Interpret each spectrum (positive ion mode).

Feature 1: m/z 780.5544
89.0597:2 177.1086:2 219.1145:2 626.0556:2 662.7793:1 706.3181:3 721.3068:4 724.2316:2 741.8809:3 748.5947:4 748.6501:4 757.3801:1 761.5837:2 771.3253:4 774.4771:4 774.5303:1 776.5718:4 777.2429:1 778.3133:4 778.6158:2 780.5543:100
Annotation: Composition C42H80NNaO8P+; not identified further. This scan alone may not settle the call. Retention time: 15.1 min.

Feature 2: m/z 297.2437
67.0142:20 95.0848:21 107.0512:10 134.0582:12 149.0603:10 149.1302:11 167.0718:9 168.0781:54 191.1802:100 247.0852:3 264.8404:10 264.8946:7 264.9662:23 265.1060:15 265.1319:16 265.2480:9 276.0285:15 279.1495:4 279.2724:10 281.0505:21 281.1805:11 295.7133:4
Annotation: Ion formula probably C18H33O3+. Retention time: 15.2 min.

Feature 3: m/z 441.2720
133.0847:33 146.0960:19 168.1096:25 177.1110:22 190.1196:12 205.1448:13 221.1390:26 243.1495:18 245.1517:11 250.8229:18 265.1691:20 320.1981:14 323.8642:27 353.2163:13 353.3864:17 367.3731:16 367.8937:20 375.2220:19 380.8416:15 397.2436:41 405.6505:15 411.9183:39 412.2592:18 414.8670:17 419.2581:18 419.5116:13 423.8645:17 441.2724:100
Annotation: Ion formula probably C20H41O10+. Retention time: 14.7 min.

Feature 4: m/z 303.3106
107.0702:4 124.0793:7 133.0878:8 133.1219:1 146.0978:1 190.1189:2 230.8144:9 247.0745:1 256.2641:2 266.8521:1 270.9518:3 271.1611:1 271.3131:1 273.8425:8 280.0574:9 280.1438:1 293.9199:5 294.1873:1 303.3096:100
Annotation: No annotation. Retention time: 15.0 min.

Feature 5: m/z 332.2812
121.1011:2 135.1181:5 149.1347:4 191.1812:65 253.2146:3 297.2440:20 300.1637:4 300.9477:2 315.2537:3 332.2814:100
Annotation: Composition C18H38NO4+; not identified further. This scan alone may not settle the call. Retention time: 15.1 min.

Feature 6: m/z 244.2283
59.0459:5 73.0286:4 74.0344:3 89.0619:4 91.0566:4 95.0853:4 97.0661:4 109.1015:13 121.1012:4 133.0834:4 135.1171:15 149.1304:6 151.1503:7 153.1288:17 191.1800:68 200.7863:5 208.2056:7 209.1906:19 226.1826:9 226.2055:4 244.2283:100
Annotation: Ion formula probably C14H30NO2+. This ion alone may not settle the call. Retention time: 14.9 min.
Annotated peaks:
244.2283 C14H30NO2+ (precursor)
209.1906 C14H25O+ loss of H2O + NH3
208.2056 C14H26N+ loss of 2 H2O
191.1800 C14H23+ loss of 2 H2O + NH3
121.1012 C9H13+
109.1015 C8H13+
95.0853 C7H11+
73.0286 C3H5O2+

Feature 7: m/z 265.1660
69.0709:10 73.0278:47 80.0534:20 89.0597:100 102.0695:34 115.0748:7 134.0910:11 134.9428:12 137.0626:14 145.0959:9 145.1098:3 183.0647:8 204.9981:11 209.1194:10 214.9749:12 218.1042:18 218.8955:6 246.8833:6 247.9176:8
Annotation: Likely formula C12H24O6 ([M+H]+, ion C12H25O6+). Retention time: 14.5 min.
Chance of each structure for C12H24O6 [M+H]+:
18-Crown-6, C1COCCOCCOCCOCCOCCO1: 0.41
something else: 0.59
Annotated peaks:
115.0748 C6H11O2+
89.0597 C4H9O2+
73.0278 C3H5O2+
69.0709 C5H9+

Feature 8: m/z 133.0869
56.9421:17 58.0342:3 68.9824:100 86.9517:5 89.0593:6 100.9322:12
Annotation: Ion formula probably C6H13O3+. This spectrum alone may not be enough to confirm it. Much of the strong signal is not assigned to this ion. Retention time: 14.5 min.

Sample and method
Organism or sample type: Mus musculus
MS platform: 6545 Q-TOF LC/MS
Preparation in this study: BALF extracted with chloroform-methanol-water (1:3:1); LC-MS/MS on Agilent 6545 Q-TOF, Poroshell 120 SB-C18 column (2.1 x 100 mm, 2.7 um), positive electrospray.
Treatment: sham
Latitude and longitude as deposited: 40.00 N, 83.02 W
Extract: chloroform-methanol-water (1:3:1)
Material: bronchoalveolar lavage fluid
Health: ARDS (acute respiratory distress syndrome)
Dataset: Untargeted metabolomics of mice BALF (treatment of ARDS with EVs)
